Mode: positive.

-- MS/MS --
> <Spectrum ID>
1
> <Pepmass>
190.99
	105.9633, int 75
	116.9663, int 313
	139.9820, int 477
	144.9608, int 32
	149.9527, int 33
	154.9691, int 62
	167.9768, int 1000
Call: Likely inorganic or metal-containing ion. (p = 0.80). Retention time: 3.3 min.

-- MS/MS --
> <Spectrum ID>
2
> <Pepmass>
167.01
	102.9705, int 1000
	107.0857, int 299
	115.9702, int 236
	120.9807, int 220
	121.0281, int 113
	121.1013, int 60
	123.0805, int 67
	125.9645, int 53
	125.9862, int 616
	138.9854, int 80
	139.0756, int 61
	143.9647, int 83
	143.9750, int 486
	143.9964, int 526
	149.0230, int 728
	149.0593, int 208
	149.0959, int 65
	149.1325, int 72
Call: Unknown. Retention time: 3.3 min.

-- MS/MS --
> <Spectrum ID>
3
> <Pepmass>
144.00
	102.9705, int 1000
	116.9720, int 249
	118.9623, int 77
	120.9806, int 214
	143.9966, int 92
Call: Likely inorganic or metal-containing ion. (p = 0.80). Retention time: 3.3 min.

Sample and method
Mass spectrometer: qExactive
Sample metadata: method: C18 reversed phase, positive mode, QExactive, data-dependent MS/MS; run type: blank
Study: Fermentation Festival Samples GNPS
Keywords: Fermentation
MassIVE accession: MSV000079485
